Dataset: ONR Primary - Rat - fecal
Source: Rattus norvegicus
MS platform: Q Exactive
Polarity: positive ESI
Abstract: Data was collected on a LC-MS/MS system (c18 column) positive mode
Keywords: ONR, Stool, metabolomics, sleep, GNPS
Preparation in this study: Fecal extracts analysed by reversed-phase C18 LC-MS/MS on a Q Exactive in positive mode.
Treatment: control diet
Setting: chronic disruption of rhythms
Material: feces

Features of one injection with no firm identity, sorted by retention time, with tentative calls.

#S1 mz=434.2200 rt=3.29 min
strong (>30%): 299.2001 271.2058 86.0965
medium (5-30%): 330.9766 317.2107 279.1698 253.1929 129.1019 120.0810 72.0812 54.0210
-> Formula candidates: C27H29N3NaO+ (95% of fragment height). Low-mass fragments fit 120.0810 C8H10N+, 86.0965 C5H12N+, 72.0812 C4H10N+.

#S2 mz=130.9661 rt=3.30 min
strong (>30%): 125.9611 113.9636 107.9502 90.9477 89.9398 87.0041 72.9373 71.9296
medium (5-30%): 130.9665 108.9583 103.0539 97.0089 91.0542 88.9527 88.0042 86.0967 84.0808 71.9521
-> Reads as iron adduct ion (FeC2H5NO2+).

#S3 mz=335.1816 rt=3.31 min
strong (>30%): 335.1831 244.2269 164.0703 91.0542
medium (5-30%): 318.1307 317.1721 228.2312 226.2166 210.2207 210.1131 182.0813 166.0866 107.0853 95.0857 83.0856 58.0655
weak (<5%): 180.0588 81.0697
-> Ion formula C17H28NaO5+; adduct and structure open. A better scan would help confirm this.

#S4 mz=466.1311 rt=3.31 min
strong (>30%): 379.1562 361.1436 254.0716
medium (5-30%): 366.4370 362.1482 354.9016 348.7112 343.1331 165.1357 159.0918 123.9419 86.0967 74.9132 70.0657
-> Low-mass fragments fit 159.0918 C10H11N2+, 86.0967 C5H12N+, 70.0657 C4H8N+.

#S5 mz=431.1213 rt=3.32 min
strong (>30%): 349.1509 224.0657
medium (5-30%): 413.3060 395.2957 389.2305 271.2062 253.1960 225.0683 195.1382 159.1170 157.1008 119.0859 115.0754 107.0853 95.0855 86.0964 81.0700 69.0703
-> Low-mass fragments fit 159.1170 C12H15+, 157.1008 C12H13+, 119.0859 C9H11+, 115.0754 C6H11O2+, 107.0853 C8H11+, 95.0855 C7H11+, 86.0964 C5H12N+, 81.0700 C6H9+, 69.0703 C5H9+.

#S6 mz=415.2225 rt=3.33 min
strong (>30%): 86.0964 [C5H12N+]
medium (5-30%): 250.1431 [C14H20NO3+] 245.1857 [C12H25N2O3+] 237.1585 220.1330 [C13H18NO2+] 171.1128 [C8H15N2O2+] 143.1179 [C7H15N2O+] 133.0860 89.0596 72.0810 [C4H10N+]
weak (<5%): 284.1961 267.1712 [C14H23N2O3+] 199.1790 183.1206 87.0441 81.0702 80.0546 70.0654
-> C23H31N2O5+; most likely C23H30N2O5 as [M+H]+. No structure assigned. A better scan would help confirm this.
Possible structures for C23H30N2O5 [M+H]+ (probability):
- COc1cc(CCC(=O)NCCCCNC(=O)CCc2ccc(O)cc2)ccc1O (in silico), p=17%
- not listed, p=83%

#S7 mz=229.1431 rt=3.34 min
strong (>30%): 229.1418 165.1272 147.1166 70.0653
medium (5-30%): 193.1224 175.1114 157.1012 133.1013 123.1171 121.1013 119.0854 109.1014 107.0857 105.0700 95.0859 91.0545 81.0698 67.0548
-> Mass differences fit 3 H2O to 175.1114, CH2O2 + H2O to 165.1272. Low-mass fragments fit 165.1272 C11H17O+, 123.1171 C9H15+, 121.1013 C9H13+, 109.1014 C8H13+, 107.0857 C8H11+, 95.0859 C7H11+, 81.0698 C6H9+, 70.0653 C4H8N+, 67.0548 C5H7+.

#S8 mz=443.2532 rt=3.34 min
strong (>30%): 295.2019 [C16H27N2O3+] 206.1176 [C12H16NO2+] 130.1226 [C7H16NO+]
medium (5-30%): 443.2591 [precursor] 278.1751 [C16H24NO3+] 277.1896 [C16H25N2O2+] 107.0491 [C7H7O+]
weak (<5%): 409.2854 150.0552 [C8H8NO2+] 149.0598 [C9H9O2+] 130.8453 107.0853 [C8H11+] 81.0701 [C6H9+]
-> C25H35N2O5+; most likely C25H34N2O5 as [M+H]+. No structure assigned.
Possible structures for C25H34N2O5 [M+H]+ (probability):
- O=C(CCc1ccc(O)cc1)NCCCN(CCCCO)C(=O)CCc1ccc(O)cc1 (in silico), p=18%
- not listed, p=82%
